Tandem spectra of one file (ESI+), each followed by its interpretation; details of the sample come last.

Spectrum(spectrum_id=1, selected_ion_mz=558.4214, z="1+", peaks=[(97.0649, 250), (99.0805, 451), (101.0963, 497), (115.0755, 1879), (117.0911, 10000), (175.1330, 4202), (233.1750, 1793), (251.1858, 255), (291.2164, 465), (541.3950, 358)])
Tentatively PPG (9), CC(O)COC(C)COC(C)COC(C)COC(C)COC(C)COC(C)COC(C)COC(C)CO (C27H56O10, [M+NH4]+). Estimated probability 0.67. RT = 8.4 min.
Possible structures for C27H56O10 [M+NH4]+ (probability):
- PPG (9), CC(O)COC(C)COC(C)COC(C)COC(C)COC(C)COC(C)COC(C)COC(C)CO 67%
- other 33%
Fragment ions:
- 291.2164 = C15H31O5+
- 233.1750 = C12H25O4+
- 175.1330 = C9H19O3+
- 117.0911 = C6H13O2+
- 115.0755 = C6H11O2+
- 101.0963 = C6H13O+
- 99.0805 = C6H11O+

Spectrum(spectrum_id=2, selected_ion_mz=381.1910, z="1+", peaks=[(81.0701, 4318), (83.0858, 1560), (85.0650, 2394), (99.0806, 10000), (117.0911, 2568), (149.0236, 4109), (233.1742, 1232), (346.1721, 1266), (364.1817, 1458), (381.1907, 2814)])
Likely formula C20H28O7 ([M+H]+, ion C20H29O7+). Estimated probability 0.85. RT = 8.4 min.
Fragment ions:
- 381.1907 = C20H29O7+ (precursor)
- 233.1742 = C12H25O4+
- 149.0236 = C8H5O3+
- 117.0911 = C6H13O2+
- 99.0806 = C6H11O+
- 85.0650 = C5H9O+
- 83.0858 = C6H11+
- 81.0701 = C6H9+

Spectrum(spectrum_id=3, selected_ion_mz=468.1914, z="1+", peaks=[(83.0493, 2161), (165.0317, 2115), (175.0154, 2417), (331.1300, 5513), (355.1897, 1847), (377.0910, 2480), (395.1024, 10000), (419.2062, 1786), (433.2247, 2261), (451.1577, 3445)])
Reads as calcium adduct ion (CaC18H37N2O7Cl+). Estimated probability 0.51. RT = 8.4 min

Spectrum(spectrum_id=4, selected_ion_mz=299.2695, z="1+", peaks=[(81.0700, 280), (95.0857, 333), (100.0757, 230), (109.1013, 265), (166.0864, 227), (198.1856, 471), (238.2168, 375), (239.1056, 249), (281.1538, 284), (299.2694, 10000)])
Tentative composition C17H35N2O2+. The call may need more than this one scan. Estimated probability 0.68. RT = 8.4 min.
Possible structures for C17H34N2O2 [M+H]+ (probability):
- N-carbamoylhexadecanamide, CCCCCCCCCCCCCCCC(=O)NC(N)=O 17%
- other 83%
Fragment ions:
- 299.2694 = C17H35N2O2+ (precursor)
- 238.2168 = C15H28NO+
- 198.1856 = C12H24NO+
- 109.1013 = C8H13+
- 100.0757 = C5H10NO+
- 95.0857 = C7H11+
- 81.0700 = C6H9+

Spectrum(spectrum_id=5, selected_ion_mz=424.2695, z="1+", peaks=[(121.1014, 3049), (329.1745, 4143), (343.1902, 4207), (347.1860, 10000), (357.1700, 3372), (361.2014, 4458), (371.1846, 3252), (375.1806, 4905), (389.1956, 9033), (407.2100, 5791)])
Likely formula C23H34O6 ([M+NH4]+, ion C23H38NO6+). Estimated probability 0.87. RT = 8.5 min.
Fragment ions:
- 361.2014 = C21H29O5+
- 347.1860 = C20H27O5+
- 343.1902 = C21H27O4+
- 329.1745 = C20H25O4+
- 121.1014 = C9H13+

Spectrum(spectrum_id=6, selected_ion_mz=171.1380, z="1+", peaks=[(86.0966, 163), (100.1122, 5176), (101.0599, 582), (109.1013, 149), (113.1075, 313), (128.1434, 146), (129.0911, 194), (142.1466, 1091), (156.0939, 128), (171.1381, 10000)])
Likely formula C10H18O2 ([M+H]+, ion C10H19O2+). RT = 8.5 min

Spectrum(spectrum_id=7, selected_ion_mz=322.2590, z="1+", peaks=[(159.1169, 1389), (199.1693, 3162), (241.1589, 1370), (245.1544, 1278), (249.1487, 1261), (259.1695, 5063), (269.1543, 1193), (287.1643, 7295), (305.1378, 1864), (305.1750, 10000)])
The ion is C16H36NO5+. Much of the strong signal is not assigned to this ion. RT = 8.6 min

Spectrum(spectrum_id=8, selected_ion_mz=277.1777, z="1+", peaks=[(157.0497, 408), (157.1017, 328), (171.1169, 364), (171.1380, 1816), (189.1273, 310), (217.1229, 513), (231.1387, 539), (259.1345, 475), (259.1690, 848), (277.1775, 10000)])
Tentative composition C15H26NaO3+. The call may need more than this one scan. Estimated probability 0.54. RT = 8.6 min.
Possible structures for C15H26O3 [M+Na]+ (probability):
- 6-Acetoxydihydrotheaspirane, CC(=O)OC1(C)CCCC(C)(C)C12CCC(C)O2 27%
- other 73%
Fragment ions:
- 277.1775 = C15H26NaO3+ (precursor)
- 189.1273 = C13H17O+
- 171.1380 = C10H19O2+
- 171.1169 = C13H15+
- 157.1017 = C12H13+

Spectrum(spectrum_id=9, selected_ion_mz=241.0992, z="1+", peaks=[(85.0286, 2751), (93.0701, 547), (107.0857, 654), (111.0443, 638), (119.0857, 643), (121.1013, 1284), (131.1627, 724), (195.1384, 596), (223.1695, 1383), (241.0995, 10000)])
By mass alone: 121.1013 C9H13+, 119.0857 C9H11+, 111.0443 C6H7O2+, 107.0857 C8H11+, 93.0701 C7H9+, 85.0286 C4H5O2+. RT = 8.6 min

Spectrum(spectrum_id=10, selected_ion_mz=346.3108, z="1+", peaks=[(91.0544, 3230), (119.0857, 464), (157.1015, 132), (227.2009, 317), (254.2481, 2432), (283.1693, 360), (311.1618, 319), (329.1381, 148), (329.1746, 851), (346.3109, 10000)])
Tentatively CC(=O)CCCCCCCCCCCC[N+](C)(C)Cc1ccccc1 or a related isomer (C23H40NO, [M]+). Estimated probability 0.61. RT = 8.7 min.
Possible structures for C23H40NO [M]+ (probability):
- CC(=O)CCCCCCCCCCCC[N+](C)(C)Cc1ccccc1 61%
- other 39%
Fragment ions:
- 346.3109 = C23H40NO+ (precursor)
- 254.2481 = C16H32NO+
- 157.1015 = C12H13+
- 119.0857 = C9H11+
- 91.0544 = C7H7+

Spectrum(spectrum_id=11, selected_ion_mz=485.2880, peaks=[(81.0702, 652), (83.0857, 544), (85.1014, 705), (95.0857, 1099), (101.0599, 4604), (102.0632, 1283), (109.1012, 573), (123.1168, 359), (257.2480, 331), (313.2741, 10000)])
Likely the lipid LPG 16:0 (C22H45O9P, [M+H]+). Estimated probability 0.89. RT = 8.7 min.
Fragment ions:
- 313.2741 = C19H37O3+
- 109.1012 = C8H13+
- 101.0599 = C5H9O2+
- 95.0857 = C7H11+
- 85.1014 = C6H13+
- 83.0857 = C6H11+
- 81.0702 = C6H9+

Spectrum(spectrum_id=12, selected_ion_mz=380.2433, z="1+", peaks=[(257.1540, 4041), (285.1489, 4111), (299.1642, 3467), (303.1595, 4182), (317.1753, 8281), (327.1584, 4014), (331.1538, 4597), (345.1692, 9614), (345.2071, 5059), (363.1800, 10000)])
Likely formula C21H30O5 ([M+NH4]+, ion C21H34NO5+). Estimated probability 0.91. RT = 8.8 min.
Fragment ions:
- 345.2071 = C21H29O4+
- 317.1753 = C19H25O4+
- 303.1595 = C18H23O4+
- 299.1642 = C19H23O3+
- 285.1489 = C18H21O3+

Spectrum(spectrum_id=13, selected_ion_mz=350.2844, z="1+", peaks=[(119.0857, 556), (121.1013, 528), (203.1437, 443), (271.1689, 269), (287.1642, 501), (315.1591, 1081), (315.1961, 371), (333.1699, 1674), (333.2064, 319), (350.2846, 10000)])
By mass alone: 121.1013 C9H13+, 119.0857 C9H11+. RT = 8.8 min

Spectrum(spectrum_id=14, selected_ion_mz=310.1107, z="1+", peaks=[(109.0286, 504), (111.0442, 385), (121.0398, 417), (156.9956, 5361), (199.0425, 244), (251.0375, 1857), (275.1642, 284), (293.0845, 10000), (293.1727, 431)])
Tentatively 4-((4-Isopropoxyphenyl)sulfonyl)phenol, CC(C)Oc1ccc(S(=O)(=O)c2ccc(O)cc2)cc1 (C15H16O4S, [M+NH4]+). Class: Benzene and substituted derivatives. Estimated probability 0.60. RT = 8.8 min.
Possible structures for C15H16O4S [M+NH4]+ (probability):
- 4-((4-Isopropoxyphenyl)sulfonyl)phenol, CC(C)Oc1ccc(S(=O)(=O)c2ccc(O)cc2)cc1 60%
- other 40%
Fragment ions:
- 293.0845 = C15H17O4S+
- 251.0375 = C12H11O4S+
- 156.9956 = C6H5O3S+
- 109.0286 = C6H5O2+

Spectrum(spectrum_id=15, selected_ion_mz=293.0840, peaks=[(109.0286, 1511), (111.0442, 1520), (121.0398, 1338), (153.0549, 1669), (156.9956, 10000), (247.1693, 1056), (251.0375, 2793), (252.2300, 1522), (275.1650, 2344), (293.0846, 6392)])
Likely 4-((4-Isopropoxyphenyl)sulfonyl)phenol, CC(C)Oc1ccc(S(=O)(=O)c2ccc(O)cc2)cc1 or a close isomer (C15H16O4S, [M+H]+). Estimated probability 0.78. RT = 8.8 min.
Possible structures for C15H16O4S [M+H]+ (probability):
- 4-((4-Isopropoxyphenyl)sulfonyl)phenol, CC(C)Oc1ccc(S(=O)(=O)c2ccc(O)cc2)cc1 35%
- other 65%
Fragment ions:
- 293.0846 = C15H17O4S+ (precursor)
- 251.0375 = C12H11O4S+
- 156.9956 = C6H5O3S+
- 153.0549 = C8H9O3+
- 111.0442 = C6H7O2+
- 109.0286 = C6H5O2+

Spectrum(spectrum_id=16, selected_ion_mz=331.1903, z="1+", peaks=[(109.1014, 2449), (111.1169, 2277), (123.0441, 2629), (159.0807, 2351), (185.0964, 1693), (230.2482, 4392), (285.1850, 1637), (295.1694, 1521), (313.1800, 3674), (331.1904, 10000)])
The ion is C20H27O4+. Estimated probability 1.00. RT = 8.8 min.
Fragment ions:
- 331.1904 = C20H27O4+ (precursor)
- 313.1800 = C20H25O3+
- 295.1694 = C20H23O2+
- 285.1850 = C19H25O2+
- 185.0964 = C13H13O+
- 159.0807 = C11H11O+
- 123.0441 = C7H7O2+
- 111.1169 = C8H15+
- 109.1014 = C8H13+

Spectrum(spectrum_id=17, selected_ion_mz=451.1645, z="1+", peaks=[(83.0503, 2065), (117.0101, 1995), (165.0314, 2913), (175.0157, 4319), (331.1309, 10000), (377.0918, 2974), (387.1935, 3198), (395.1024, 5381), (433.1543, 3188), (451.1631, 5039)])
Candidate ion formulas, none certain: C19H33O8P2+, score 0.79; C24H29NaO5P+, score 0.10. Top candidate: [M+H]+ of C19H32O8P2. If C19H33O8P2+: peaks explained: 433.1543 C19H31O7P2+, 395.1024 C15H25O8P2+, 377.0918 C15H23O7P2+, 175.0157 C6H8O4P+, 165.0314 C5H10O4P+. Mass differences fit H2O to 433.1543, C4H8 to 395.1024. RT = 8.8 min

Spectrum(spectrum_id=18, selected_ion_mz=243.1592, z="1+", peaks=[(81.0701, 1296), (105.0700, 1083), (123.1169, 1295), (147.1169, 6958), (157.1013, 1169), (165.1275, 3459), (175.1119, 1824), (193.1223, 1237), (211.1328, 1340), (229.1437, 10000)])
Tentatively the lipid FA 12:2;O2 methyl ester (C13H22O4, [M+H]+). Estimated probability 0.55. RT = 8.8 min.
Fragment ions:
- 229.1437 = C12H21O4+
- 211.1328 = C12H19O3+
- 193.1223 = C12H17O2+
- 175.1119 = C12H15O+
- 165.1275 = C11H17O+
- 157.1013 = C12H13+
- 147.1169 = C11H15+
- 123.1169 = C9H15+
- 105.0700 = C8H9+
- 81.0701 = C6H9+

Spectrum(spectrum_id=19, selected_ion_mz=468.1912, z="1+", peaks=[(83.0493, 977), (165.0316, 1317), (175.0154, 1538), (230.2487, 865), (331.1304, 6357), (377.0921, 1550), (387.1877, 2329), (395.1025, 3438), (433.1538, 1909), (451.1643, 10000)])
Mass differences fit NH3 to 451.1643, H2O + NH3 to 433.1538. By mass alone: 83.0493 C5H7O+. RT = 8.9 min

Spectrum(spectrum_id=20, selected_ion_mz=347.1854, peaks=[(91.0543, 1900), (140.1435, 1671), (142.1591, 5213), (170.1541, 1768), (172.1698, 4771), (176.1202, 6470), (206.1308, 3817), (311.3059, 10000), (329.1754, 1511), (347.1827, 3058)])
Likely formula C20H26O5 ([M+H]+, ion C20H27O5+). RT = 8.9 min

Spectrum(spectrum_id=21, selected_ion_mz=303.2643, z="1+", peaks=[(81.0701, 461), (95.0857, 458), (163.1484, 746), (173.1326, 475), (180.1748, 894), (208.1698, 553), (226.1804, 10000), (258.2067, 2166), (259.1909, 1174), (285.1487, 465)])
Tentative composition C16H35N2O3+. Estimated probability 0.60. RT = 9.0 min.
Fragment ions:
- 258.2067 = C14H28NO3+
- 226.1804 = C13H24NO2+
- 208.1698 = C13H22NO+
- 163.1484 = C12H19+
- 95.0857 = C7H11+
- 81.0701 = C6H9+

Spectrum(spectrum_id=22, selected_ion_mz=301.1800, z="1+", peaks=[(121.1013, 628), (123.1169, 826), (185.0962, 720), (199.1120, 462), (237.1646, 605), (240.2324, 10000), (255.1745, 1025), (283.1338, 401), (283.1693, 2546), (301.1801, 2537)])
The ion is C19H25O3+. Much of the strong signal is not assigned to this ion. RT = 9.0 min

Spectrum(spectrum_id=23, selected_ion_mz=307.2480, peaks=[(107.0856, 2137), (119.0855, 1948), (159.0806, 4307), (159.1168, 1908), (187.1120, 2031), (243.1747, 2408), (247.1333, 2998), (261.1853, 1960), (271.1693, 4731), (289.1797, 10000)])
The ion is C16H35O5+. A better scan would help confirm this. Much of the strong signal is not assigned to this ion. RT = 9.0 min

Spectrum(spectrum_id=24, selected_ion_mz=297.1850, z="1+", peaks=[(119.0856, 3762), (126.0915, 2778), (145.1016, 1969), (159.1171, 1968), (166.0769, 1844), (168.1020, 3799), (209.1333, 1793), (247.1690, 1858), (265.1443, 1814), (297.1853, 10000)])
The ion is C20H25O2+. Estimated probability 0.91. RT = 9.0 min.
Fragment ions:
- 297.1853 = C20H25O2+ (precursor)
- 247.1690 = C16H23O2+
- 209.1333 = C16H17+
- 166.0769 = C13H10+•
- 159.1171 = C12H15+
- 145.1016 = C11H13+
- 119.0856 = C9H11+

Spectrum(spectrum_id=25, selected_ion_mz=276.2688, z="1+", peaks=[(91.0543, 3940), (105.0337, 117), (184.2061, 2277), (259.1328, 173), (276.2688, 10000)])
Likely Benzyl-dimethyl-decylammonium, CCCCCCCCCC[N+](C)(C)Cc1ccccc1 or a close isomer (C19H34N, [M]+). Class: Benzene and substituted derivatives. Estimated probability 0.73. RT = 9.1 min.
Possible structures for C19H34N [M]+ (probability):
- Benzyl-dimethyl-decylammonium, CCCCCCCCCC[N+](C)(C)Cc1ccccc1 73%
- other 27%
Fragment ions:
- 276.2688 = C19H34N+ (precursor)
- 184.2061 = C12H26N+
- 91.0543 = C7H7+

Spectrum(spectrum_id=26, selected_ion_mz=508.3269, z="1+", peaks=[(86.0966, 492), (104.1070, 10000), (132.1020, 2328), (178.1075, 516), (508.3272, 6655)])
Likely CCC=CCC=CCC=CCC=CCC=CCC(=O)OCC(O)COC(OCC[N+](C)(C)C)C(=O)[O-] or a close isomer (C28H45NO7, [M+H]+). Estimated probability 0.71. RT = 9.1 min.
Possible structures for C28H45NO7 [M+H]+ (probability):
- CCC=CCC=CCC=CCC=CCC=CCC(=O)OCC(O)COC(OCC[N+](C)(C)C)C(=O)[O-] 71%
- other 29%
Fragment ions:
- 508.3272 = C28H46NO7+ (precursor)
- 178.1075 = C7H16NO4+
- 132.1020 = C6H14NO2+
- 104.1070 = C5H14NO+
- 86.0966 = C5H12N+

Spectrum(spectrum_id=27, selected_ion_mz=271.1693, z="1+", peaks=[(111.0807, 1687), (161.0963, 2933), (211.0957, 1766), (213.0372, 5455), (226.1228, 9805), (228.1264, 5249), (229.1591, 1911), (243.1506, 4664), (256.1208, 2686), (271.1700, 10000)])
The ion is C18H23O2+. A better scan would help confirm this. RT = 9.1 min

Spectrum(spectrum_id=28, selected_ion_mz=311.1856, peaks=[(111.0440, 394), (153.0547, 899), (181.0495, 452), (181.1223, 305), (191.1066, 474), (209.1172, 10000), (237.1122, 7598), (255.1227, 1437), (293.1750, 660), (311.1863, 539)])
Tentative composition C17H27O5+. Estimated probability 0.83. RT = 9.1 min.
Fragment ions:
- 311.1863 = C17H27O5+ (precursor)
- 293.1750 = C17H25O4+
- 255.1227 = C13H19O5+
- 237.1122 = C13H17O4+
- 209.1172 = C12H17O3+
- 191.1066 = C12H15O2+
- 181.0495 = C9H9O4+
- 153.0547 = C8H9O3+

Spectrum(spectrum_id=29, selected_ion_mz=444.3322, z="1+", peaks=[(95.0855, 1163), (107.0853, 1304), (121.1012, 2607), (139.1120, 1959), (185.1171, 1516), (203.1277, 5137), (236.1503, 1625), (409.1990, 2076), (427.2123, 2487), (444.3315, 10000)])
Likely formula C24H45NO6 ([M+H]+, ion C24H46NO6+). Estimated probability 0.81. RT = 9.2 min.
Fragment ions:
- 444.3315 = C24H46NO6+ (precursor)
- 236.1503 = C10H22NO5+
- 203.1277 = C10H19O4+
- 185.1171 = C10H17O3+
- 139.1120 = C9H15O+
- 121.1012 = C9H13+
- 107.0853 = C8H11+
- 95.0855 = C7H11+

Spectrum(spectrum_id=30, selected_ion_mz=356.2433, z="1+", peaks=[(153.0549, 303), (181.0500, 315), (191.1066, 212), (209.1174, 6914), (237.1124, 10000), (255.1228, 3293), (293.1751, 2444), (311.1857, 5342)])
Likely formula C19H30O5 ([M+NH4]+, ion C19H34NO5+). Estimated probability 0.87. RT = 9.2 min.
Fragment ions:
- 311.1857 = C17H27O5+
- 293.1751 = C17H25O4+
- 255.1228 = C13H19O5+
- 209.1174 = C12H17O3+

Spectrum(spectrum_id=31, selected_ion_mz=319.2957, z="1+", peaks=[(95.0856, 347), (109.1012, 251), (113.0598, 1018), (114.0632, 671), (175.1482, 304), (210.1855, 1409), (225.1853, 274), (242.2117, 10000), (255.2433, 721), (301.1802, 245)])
Tentative composition C17H39N2O3+. Another ion of the same compound would help confirm this. Estimated probability 0.72. RT = 9.2 min.
Fragment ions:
- 255.2433 = C15H31N2O+
- 242.2117 = C14H28NO2+
- 113.0598 = C6H9O2+

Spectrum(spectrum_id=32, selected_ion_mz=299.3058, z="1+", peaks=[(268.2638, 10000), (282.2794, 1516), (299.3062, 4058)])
Tentatively N-[3-(methylamino)propyl]tetradecanamide, CCCCCCCCCCCCCC(=O)NCCCNC or a related isomer (C18H38N2O, [M+H]+). Estimated probability 0.51. RT = 9.2 min.
Possible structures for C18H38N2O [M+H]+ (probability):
- N-[3-(methylamino)propyl]tetradecanamide, CCCCCCCCCCCCCC(=O)NCCCNC 51%
- other 49%
Fragment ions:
- 299.3062 = C18H39N2O+ (precursor)
- 282.2794 = C18H36NO+
- 268.2638 = C17H34NO+

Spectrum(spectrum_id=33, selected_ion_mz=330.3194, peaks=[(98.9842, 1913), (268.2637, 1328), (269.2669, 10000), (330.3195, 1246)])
The ion is C19H41N2O2+. What was isolated is the M+1 isotope of that ion. RT = 9.3 min

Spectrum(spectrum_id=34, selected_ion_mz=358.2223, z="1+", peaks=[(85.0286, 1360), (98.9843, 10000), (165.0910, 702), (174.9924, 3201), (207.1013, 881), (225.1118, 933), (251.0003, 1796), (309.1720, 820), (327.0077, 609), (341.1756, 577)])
The ion is C18H32NO6+. A better scan would help confirm this. Much of the strong signal is not assigned to this ion. RT = 9.3 min

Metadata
Source given for the study: Ocean Environmental Samples
Instrument: Q Exactive
Sample metadata: method: Q Exactive
Dataset: 220420 EcoHABMBARI0421 EnvMetabOrbi
Accession: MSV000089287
